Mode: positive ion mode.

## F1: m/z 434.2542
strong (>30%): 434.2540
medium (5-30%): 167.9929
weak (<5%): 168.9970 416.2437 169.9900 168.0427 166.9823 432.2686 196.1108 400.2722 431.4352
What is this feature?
Best ion formula, uncertain: C25H40NOS2+. Estimated probability 0.57. It comes off at 10.7 min.
Peak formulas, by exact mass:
167.9929 C7H6NS2+
416.2437 C25H38NS2+
434.2540 precursor
Candidates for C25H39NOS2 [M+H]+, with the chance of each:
CCCCCCCCCCCCCCCCCC(=O)Sc1nc2ccccc2s1 (in silico), p=0.11
something else, p=0.89

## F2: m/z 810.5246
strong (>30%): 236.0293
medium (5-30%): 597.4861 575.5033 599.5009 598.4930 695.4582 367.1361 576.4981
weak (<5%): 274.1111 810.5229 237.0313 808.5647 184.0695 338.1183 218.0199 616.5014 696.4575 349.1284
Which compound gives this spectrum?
Likely formula C42H78NO10P ([M+Na]+, ion C42H78NNaO10P+). Class: Glycerophospholipids. Estimated probability 0.89. It comes off at 10.7 min.
Peak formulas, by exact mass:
236.0293 C5H12NNaO6P+
575.5033 C37H67O4+
810.5229 precursor
Candidates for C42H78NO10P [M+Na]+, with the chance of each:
CCCCCC=CCC=CCCCCCCCC(=O)OC(COC(=O)CCCCCCCCCCCCCCC)COP(=O)(O)OCCNC(C)C(=O)O, p=0.30
something else, p=0.70

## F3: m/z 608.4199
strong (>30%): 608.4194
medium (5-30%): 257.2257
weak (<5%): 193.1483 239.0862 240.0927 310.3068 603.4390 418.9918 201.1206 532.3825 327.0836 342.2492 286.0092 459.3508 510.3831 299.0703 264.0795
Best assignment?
Best ion formula, uncertain: C36H60NNaO3P+. This ion alone may not settle the call. It comes off at 10.7 min.

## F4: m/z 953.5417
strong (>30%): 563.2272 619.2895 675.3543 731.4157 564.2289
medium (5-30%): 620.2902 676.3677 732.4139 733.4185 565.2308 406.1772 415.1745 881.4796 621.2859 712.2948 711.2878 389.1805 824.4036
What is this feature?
Best ion formula, uncertain: C56H74N4NaO8+. This ion alone may not settle the call. Estimated probability 0.56. It comes off at 10.7 min.
Peak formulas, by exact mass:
676.3677 C37H53N2NaO8+•
732.4139 C47H55N3NaO3+
881.4796 C52H66N4NaO7+

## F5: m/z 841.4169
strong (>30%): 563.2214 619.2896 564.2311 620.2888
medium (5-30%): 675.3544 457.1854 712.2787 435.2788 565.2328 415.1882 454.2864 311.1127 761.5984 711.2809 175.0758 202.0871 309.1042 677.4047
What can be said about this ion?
Best ion formula, uncertain: C49H61O12+. This scan alone may not settle the call. It comes off at 10.8 min.

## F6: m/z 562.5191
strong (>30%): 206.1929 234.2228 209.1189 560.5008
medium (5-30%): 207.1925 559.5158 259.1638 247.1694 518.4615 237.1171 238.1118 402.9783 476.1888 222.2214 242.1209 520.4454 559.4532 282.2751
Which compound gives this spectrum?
Best ion formula, uncertain: C36H68NO3+. Some main peaks are unassigned, so the spectrum may be mixed. It comes off at 10.9 min.

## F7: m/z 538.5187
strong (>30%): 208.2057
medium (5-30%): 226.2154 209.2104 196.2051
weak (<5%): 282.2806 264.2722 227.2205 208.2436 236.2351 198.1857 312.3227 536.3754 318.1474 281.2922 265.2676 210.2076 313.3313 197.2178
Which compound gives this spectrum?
A weak lead: Cer 34:1;O2, C34H67NO3, [M+H]+. This scan alone may not settle the call. Estimated probability 0.69. It comes off at 10.9 min.
Peak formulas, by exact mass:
196.2051 C13H26N+
208.2057 C14H26N+
226.2154 C14H28NO+

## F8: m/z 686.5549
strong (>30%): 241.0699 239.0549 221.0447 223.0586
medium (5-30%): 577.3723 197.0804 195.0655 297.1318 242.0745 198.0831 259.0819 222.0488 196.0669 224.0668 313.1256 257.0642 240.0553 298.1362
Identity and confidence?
Best ion formula, uncertain: C39H76NO8+. This scan alone may not settle the call. Estimated probability 0.78. It comes off at 11.0 min.
Peak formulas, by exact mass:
195.0655 C10H11O4+
197.0804 C10H13O4+
221.0447 C11H9O5+
239.0549 C11H11O6+
241.0699 C11H13O6+
257.0642 C11H13O7+
259.0819 C11H15O7+
297.1318 C15H21O6+

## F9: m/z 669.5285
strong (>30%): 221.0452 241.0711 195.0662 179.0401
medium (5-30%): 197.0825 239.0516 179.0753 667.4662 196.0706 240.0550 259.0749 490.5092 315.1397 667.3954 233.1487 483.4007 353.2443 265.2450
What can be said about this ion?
Best ion formula, uncertain: C39H73O8+. This ion alone may not settle the call. It comes off at 11.0 min.

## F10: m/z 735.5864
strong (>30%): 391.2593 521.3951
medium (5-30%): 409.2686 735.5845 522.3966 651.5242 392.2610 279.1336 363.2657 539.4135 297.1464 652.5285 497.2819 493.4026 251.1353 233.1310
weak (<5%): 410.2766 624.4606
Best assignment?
Best ion formula, uncertain: C43H79N2O7+. Estimated probability 0.59. It comes off at 11.0 min.
Peak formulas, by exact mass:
279.1336 C14H19N2O4+
391.2593 C22H35N2O4+
409.2686 C22H37N2O5+
521.3951 C30H53N2O5+
651.5242 C42H69NO4+•
735.5845 precursor

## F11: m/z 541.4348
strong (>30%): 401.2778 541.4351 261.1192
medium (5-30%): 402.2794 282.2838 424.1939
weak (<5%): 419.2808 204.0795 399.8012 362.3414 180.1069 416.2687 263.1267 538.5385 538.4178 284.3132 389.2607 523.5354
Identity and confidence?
Best ion formula, uncertain: C30H63NaO4P+. This scan alone may not settle the call. Estimated probability 0.69. It comes off at 11.1 min.
Peak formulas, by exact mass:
401.2778 C20H43NaO4P+
541.4351 precursor

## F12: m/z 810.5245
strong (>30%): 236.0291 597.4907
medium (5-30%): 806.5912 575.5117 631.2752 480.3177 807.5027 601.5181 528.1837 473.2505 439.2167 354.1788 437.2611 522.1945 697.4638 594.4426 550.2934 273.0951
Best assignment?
Likely the lipid PS 36:2 (C42H78NO10P, [M+Na]+). Estimated probability 0.77. It comes off at 11.2 min.
Peak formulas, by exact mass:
236.0291 C5H12NNaO6P+
273.0951 C10H18NaO7+
354.1788 C16H30NNaO4P+

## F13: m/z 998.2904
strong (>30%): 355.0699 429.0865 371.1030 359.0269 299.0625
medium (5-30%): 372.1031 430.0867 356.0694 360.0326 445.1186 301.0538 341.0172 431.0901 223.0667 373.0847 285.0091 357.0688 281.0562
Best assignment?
Likely siloxane background ion. Estimated probability 0.95. It comes off at 11.2 min.

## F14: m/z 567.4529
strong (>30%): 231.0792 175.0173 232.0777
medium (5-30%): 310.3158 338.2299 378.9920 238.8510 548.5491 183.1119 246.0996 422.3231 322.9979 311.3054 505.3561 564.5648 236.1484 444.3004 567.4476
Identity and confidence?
Best ion formula, uncertain: C36H64KO2+. This ion alone may not settle the call. It comes off at 11.2 min.

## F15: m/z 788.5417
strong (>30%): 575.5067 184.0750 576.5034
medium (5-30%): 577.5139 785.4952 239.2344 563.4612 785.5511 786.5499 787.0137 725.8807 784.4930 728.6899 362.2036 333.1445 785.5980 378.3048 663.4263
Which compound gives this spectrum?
Likely the lipid PS 36:2 (C42H78NO10P, [M+H]+). Estimated probability 0.74. It comes off at 11.3 min.
Peak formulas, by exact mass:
184.0750 C12H10NO+
333.1445 C15H26O6P+
575.5067 C40H65NO+•

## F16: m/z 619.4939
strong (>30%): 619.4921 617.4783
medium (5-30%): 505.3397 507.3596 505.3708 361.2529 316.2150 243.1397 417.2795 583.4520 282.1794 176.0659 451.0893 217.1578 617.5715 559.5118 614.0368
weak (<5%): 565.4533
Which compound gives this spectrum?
Best ion formula, uncertain: C38H67O6+. This scan alone may not settle the call. It comes off at 11.3 min.

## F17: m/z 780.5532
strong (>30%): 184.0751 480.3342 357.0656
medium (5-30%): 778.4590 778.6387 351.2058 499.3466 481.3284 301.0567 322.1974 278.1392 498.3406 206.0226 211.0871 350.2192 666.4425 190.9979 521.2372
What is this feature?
Likely the lipid PC 36:5 (C44H78NO8P, [M+H]+). It comes off at 11.3 min.

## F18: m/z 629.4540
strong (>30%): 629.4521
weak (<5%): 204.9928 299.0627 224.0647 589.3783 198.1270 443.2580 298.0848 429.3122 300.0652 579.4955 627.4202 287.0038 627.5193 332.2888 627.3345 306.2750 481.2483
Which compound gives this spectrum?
Best ion formula, uncertain: C40H62NaO4+. This ion alone may not settle the call. It comes off at 11.3 min.

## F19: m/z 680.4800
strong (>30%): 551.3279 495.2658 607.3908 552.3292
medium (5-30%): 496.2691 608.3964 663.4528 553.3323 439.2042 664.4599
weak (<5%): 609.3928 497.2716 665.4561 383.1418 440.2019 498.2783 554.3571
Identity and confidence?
Likely Tris(2,4-di-tert-butylphenyl)phosphate, CC(C)(C)c1ccc(OP(=O)(Oc2ccc(C(C)(C)C)cc2C(C)(C)C)Oc2ccc(C(C)(C)C)cc2C(C)(C)C)c(C(C)(C)C)c1 (C42H63O4P, [M+NH4]+). Class: Organic phosphoric acids and derivatives. Estimated probability 0.80. It comes off at 11.3 min.
Peak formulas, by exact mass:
439.2042 C26H32O4P+
495.2658 C30H40O4P+
551.3279 C34H48O4P+
607.3908 C38H56O4P+
663.4528 C42H64O4P+
Candidates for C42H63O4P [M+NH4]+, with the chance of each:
Tris(2,4-di-tert-butylphenyl)phosphate, CC(C)(C)c1ccc(OP(=O)(Oc2ccc(C(C)(C)C)cc2C(C)(C)C)Oc2ccc(C(C)(C)C)cc2C(C)(C)C)c(C(C)(C)C)c1, p=0.80
something else, p=0.20

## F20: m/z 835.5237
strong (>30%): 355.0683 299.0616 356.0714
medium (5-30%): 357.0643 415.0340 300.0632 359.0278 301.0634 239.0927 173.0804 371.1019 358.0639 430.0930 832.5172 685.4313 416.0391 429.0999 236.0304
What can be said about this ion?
Likely siloxane background ion. This scan alone may not settle the call. Estimated probability 0.93. It comes off at 11.4 min.

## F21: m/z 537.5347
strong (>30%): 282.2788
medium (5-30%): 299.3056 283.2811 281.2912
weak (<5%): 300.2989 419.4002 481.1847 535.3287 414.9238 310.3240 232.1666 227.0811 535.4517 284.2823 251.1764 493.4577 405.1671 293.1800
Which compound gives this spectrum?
Tentatively N-[2-(hexadecanoylamino)ethyl]hexadecanamide, CCCCCCCCCCCCCCCC(=O)NCCNC(=O)CCCCCCCCCCCCCCC or a related isomer (C34H68N2O2, [M+H]+). Class: Fatty Acyls. This scan alone may not settle the call. Estimated probability 0.59. It comes off at 11.4 min.
Peak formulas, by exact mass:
282.2788 C18H36NO+
299.3056 C18H39N2O+
Candidates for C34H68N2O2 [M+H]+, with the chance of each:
N-[2-(hexadecanoylamino)ethyl]hexadecanamide, CCCCCCCCCCCCCCCC(=O)NCCNC(=O)CCCCCCCCCCCCCCC, p=0.59
something else, p=0.41

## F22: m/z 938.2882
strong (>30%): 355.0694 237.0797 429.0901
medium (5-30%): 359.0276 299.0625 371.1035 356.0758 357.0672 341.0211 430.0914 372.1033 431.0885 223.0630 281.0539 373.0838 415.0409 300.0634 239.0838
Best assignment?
Likely siloxane background ion. Estimated probability 0.95. It comes off at 11.5 min.

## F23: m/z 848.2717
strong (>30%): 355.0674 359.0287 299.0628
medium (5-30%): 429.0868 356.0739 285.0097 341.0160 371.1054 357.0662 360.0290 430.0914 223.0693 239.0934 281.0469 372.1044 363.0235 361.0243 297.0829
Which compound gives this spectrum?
Likely siloxane background ion. Estimated probability 0.95. It comes off at 11.5 min.

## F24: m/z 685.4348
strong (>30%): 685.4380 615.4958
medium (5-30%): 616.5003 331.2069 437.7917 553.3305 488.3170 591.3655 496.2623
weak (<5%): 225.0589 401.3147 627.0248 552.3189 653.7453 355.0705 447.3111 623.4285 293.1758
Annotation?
The ion is C42H63NaO4P+. This ion alone may not settle the call. It comes off at 11.5 min.

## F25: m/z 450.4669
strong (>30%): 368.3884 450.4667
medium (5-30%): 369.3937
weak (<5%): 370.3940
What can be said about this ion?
Likely formula C30H59NO ([M+H]+, ion C30H60NO+). Class: Fatty Acyls. Estimated probability 0.80. It comes off at 11.6 min.
Peak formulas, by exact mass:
368.3884 C24H50NO+
450.4667 precursor

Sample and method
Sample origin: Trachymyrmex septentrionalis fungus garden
MS platform: maXis
Study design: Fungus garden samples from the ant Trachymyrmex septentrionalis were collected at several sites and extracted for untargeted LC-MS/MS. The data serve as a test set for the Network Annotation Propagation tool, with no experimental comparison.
Extract: dichloromethane/methanol
Material: fungus garden
Method: C18 reversed phase, ESI, maXis Q-TOF
Study: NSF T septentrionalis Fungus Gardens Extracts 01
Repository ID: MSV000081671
